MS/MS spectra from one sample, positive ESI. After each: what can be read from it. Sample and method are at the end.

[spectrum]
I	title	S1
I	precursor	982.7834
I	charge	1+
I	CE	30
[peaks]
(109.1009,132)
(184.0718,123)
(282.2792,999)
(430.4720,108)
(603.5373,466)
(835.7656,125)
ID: Best ion formula, uncertain: C57H109NO9P+. Estimated probability 0.69. RT = 18.7 min.
Ranked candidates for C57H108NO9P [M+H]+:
  CCCCCCCCC=CCCCCCCCC(=O)OCC(COP(=O)(O)OCCNC(=O)CCCCCCCCCCCCCCC)OC(=O)CCCCCCCC=CCCCCCCCC 22%
  CCCCCCC=CCCCCCCCCCC(=O)OCC(COP(=O)(O)OCCNC(=O)CCCCCCCCCCCCCCC)OC(=O)CCCCCCCCCC=CCCCCCC 4%
  other 74%
Fragment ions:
  m/z 109.1009 C8H13+
  m/z 184.0718 C9H12O4+•
  m/z 282.2792 C18H36NO+
  m/z 835.7656 C53H104O4P+

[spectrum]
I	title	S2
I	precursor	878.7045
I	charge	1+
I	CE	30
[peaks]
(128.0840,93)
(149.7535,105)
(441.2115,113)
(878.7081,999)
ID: The ion is C50H97NNaO9+. This ion alone may not settle the call. RT = 18.7 min

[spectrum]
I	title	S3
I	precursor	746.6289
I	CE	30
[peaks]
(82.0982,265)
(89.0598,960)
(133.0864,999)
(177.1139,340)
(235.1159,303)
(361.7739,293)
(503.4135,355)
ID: Best ion formula, uncertain: C46H84NO6+. A better scan would help confirm this. Estimated probability 0.79. RT = 18.7 min

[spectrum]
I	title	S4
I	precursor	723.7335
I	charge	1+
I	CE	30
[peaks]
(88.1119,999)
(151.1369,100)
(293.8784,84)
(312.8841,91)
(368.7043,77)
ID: Candidate ion formulas, none certain: C46H95N2O3+ (46% of fragment height). Low-mass fragments fit 88.1119 C5H14N+. RT = 18.8 min

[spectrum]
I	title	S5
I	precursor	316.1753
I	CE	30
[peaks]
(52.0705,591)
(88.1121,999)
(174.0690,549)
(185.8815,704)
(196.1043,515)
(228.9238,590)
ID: Best ion formula, uncertain: C15H26NO6+. This ion alone may not settle the call. Much of the strong signal is not assigned to this ion. The spectrum may be mixed. RT = 18.8 min

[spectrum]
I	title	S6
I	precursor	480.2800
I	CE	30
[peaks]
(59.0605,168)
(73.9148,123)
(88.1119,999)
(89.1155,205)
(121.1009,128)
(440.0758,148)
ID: Low-mass fragments fit 121.1009 C9H13+, 88.1119 C5H14N+, 59.0605 C2H7N2+. The spectrum may be mixed. RT = 19.2 min

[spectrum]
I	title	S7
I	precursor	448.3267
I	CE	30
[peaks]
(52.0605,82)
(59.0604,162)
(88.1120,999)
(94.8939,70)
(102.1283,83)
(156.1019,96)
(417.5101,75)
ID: Candidate ion formulas, none certain: C23H46NO7+ (46% of fragment height). Under C23H46NO7+: assigned ions: 156.1019 C8H14NO2+, 102.1283 C6H16N+, 88.1120 C5H14N+. The spectrum may be mixed. RT = 19.3 min

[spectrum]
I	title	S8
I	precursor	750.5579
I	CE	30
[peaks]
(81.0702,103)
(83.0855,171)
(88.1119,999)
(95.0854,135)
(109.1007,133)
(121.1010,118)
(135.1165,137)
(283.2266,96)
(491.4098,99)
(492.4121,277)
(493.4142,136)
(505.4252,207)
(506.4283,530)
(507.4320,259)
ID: Low-mass fragments fit 135.1165 C10H15+, 121.1010 C9H13+, 109.1007 C8H13+, 95.0854 C7H11+, 88.1119 C5H14N+, 83.0855 C6H11+, 81.0702 C6H9+. The spectrum may be mixed. RT = 19.3 min

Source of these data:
Source: Caenorhabditis elegans
Mass spectrometer: Thermo Orbitrap ID-X Tribrid
Material: whole worms (day 1 adults)
Genotype: osm-8(dr170) mutant
Time: day 1 adult
Medium: NGM plates with OP50, 51 mM NaCl
Method: positive mode lipidomics, C18
This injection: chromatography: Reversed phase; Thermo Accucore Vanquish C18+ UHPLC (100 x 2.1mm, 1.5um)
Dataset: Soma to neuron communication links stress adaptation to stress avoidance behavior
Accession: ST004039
